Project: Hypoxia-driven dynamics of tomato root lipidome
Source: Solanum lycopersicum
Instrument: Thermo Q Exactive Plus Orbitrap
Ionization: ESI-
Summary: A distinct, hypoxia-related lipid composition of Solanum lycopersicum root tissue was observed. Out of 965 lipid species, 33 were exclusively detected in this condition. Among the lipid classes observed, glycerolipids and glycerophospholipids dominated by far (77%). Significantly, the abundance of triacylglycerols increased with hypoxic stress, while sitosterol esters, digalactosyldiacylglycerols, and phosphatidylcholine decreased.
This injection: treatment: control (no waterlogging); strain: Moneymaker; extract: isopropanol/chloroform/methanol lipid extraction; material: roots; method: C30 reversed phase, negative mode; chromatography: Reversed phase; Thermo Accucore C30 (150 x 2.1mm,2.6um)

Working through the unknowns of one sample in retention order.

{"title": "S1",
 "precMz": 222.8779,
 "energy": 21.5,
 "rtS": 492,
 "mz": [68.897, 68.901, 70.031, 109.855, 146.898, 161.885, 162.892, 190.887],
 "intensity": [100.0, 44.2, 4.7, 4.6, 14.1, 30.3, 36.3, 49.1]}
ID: Likely inorganic or metal-containing ion.

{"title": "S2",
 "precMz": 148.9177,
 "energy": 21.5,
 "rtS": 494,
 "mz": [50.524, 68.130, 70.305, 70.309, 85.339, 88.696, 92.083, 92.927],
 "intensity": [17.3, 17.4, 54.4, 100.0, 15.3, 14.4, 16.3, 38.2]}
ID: Likely inorganic or metal-containing ion. This scan alone may not settle the call.

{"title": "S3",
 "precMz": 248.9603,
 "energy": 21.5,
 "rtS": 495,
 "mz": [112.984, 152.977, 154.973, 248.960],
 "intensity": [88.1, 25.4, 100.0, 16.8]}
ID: Likely inorganic or metal-containing ion.

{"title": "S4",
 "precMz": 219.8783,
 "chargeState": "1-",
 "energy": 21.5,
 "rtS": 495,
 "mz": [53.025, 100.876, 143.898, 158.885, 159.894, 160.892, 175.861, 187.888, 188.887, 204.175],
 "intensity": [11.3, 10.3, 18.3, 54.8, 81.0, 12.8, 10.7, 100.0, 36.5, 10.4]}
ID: Likely inorganic or metal-containing ion.

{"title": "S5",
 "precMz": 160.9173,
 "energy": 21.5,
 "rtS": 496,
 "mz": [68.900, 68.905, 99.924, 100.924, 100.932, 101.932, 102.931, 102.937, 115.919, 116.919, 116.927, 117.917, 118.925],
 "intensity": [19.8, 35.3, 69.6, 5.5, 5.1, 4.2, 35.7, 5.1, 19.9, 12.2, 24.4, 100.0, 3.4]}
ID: Likely inorganic or metal-containing ion. The spectrum may be mixed.

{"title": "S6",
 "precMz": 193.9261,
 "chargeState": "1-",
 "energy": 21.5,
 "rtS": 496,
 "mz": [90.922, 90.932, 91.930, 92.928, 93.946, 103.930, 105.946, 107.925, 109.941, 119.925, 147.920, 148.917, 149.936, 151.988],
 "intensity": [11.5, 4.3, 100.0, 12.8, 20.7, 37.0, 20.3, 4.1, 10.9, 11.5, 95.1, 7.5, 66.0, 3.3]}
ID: Likely inorganic or metal-containing ion.

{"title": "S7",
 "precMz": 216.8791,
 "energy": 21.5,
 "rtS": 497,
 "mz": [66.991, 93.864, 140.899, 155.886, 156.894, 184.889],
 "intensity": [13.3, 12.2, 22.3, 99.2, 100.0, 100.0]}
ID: Likely inorganic or metal-containing ion.

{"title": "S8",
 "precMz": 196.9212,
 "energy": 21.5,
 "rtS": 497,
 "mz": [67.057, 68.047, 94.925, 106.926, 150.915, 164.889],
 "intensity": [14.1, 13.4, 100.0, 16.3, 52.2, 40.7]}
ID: Likely inorganic or metal-containing ion. This scan alone may not settle the call.

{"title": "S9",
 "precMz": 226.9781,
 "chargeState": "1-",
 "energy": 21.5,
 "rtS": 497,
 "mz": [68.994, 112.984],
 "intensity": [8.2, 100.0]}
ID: Likely inorganic or metal-containing ion.

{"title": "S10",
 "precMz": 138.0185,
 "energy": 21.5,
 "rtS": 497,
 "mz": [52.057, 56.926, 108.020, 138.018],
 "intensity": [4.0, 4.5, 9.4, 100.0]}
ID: Likely inorganic or metal-containing ion. This scan alone may not settle the call.

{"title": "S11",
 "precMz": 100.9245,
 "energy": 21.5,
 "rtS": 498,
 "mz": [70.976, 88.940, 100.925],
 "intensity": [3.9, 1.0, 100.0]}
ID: Likely inorganic or metal-containing ion. This scan alone may not settle the call. The spectrum may be mixed.

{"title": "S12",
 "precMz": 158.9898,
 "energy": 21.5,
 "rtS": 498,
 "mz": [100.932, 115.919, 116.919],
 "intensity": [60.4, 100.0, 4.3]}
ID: Likely inorganic or metal-containing ion. The spectrum may be mixed.

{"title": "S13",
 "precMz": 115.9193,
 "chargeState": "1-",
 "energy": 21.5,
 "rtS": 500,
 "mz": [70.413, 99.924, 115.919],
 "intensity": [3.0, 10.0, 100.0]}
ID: Likely inorganic or metal-containing ion. This scan alone may not settle the call.

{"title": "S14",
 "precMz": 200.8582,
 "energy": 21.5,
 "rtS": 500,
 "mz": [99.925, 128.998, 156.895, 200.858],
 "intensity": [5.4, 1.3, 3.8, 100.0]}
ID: Likely inorganic or metal-containing ion. This scan alone may not settle the call.

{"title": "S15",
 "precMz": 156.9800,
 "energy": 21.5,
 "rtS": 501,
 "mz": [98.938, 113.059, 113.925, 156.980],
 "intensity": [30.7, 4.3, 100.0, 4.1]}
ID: Likely inorganic or metal-containing ion.

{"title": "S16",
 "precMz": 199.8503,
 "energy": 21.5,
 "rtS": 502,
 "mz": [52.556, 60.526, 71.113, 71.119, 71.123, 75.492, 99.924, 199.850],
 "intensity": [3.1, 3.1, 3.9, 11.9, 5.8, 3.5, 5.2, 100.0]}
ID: Likely inorganic or metal-containing ion. This scan alone may not settle the call.

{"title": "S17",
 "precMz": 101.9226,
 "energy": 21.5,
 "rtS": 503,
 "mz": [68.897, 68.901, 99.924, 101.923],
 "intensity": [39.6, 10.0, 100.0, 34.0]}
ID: Likely inorganic or metal-containing ion. The spectrum may be mixed.

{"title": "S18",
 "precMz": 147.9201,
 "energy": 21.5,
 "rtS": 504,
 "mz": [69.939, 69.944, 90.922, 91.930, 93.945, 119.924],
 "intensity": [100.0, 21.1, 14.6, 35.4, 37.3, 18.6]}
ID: Likely inorganic or metal-containing ion. This scan alone may not settle the call.

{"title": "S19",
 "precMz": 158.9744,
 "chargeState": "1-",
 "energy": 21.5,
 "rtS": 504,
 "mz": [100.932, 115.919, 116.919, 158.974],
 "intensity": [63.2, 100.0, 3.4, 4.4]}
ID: Likely inorganic or metal-containing ion.
